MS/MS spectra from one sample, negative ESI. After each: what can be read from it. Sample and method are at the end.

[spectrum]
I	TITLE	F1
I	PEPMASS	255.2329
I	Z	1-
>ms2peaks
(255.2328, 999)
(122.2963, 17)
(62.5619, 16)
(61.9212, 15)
Ion formula probably C16H31O2-. A better scan would help confirm this. Observed at 2.9 min.

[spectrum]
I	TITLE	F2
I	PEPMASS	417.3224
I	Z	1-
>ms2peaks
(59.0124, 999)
Ion formula probably C23H45O6-. Observed at 2.9 min.

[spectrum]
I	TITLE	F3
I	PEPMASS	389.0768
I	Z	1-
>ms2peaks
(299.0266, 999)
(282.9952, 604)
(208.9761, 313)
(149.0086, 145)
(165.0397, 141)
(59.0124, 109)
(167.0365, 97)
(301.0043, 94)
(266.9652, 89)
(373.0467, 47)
Formula candidates: C13H17N4O8S-, score 0.26. Observed at 3.0 min.

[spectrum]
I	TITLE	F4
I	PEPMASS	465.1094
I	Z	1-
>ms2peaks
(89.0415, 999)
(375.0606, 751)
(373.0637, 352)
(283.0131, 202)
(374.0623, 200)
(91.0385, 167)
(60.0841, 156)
No confident match or formula. Observed at 3.0 min.

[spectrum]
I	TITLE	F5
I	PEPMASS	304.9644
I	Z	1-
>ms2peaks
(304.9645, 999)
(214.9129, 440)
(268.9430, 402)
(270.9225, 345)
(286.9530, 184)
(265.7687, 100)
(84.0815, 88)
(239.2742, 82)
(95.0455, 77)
Reads as inorganic or metal-containing ion. Observed at 3.0 min.

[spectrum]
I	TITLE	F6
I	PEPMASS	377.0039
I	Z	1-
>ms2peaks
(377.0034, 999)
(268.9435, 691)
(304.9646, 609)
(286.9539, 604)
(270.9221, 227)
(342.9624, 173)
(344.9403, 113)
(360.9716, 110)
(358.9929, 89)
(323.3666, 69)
Reads as inorganic or metal-containing ion. Observed at 3.0 min.

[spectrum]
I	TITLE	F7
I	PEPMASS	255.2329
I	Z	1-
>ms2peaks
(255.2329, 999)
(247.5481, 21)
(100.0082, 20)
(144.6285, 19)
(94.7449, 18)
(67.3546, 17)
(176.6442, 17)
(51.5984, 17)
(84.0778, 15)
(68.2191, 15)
Ion formula probably C16H31O2-. A better scan would help confirm this. Observed at 3.1 min.

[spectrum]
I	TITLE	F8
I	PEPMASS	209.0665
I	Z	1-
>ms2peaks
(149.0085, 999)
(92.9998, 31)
Formula candidates: C6H8F3N4O-, score 0.72. Top candidate: [M-H]- of C6H9F3N4O. Observed at 3.1 min.

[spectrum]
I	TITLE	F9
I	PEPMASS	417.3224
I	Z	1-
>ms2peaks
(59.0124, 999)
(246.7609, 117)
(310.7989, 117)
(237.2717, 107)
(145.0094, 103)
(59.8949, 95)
Ion formula probably C23H45O6-. A better scan would help confirm this. Observed at 3.1 min.

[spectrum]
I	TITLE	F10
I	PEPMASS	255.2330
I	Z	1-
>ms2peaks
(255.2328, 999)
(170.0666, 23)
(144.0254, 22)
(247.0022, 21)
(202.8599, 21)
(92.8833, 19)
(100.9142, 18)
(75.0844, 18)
Ion formula probably C16H31O2-. Observed at 3.2 min.

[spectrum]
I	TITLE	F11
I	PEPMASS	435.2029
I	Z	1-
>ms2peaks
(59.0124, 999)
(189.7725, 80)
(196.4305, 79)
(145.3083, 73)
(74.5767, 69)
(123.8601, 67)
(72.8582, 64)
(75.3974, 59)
Ion formula probably C23H31O8-. Observed at 3.5 min.

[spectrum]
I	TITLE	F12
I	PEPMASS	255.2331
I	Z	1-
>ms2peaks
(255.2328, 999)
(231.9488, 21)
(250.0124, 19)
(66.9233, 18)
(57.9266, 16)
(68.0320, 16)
Ion formula probably C16H31O2-. Observed at 3.6 min.

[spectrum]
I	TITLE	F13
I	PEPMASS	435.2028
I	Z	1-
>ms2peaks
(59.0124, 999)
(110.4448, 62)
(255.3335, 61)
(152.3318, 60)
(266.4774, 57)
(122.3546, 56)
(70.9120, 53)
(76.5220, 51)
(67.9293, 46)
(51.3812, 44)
Ion formula probably C23H31O8-. Observed at 3.7 min.

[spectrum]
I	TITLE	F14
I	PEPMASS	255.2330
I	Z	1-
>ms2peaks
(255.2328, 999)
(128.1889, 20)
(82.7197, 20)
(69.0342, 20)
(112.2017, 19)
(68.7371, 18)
Ion formula probably C16H31O2-. A better scan would help confirm this. Observed at 4.0 min.

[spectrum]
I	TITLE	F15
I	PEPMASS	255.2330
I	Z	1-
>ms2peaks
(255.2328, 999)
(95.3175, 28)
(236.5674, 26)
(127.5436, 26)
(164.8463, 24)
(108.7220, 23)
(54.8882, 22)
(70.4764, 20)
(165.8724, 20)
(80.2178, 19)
Ion formula probably C16H31O2-. A better scan would help confirm this. Observed at 4.2 min.

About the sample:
Organism or sample type: Homo sapiens
Instrument: Thermo Scientific Q Exactive Orbitrap
Preparation in this study: 40 µL CSF extracted with cold MeOH:MeCN:H2O (5:3:2), shaken, centrifuged; supernatant analysed by UHPLC-MS on Q Exactive or Exploris 120, positive and negative modes, metabolomics, lipidomics and oxylipin panels.
Sample metadata: material: cerebrospinal fluid; method: lipidomics negative mode; clinical group: secondary progressive multiple sclerosis; treatment: intracerebroventricular transplantation of allogeneic neural stem cells; time: run-in start (before transplantation)
Title: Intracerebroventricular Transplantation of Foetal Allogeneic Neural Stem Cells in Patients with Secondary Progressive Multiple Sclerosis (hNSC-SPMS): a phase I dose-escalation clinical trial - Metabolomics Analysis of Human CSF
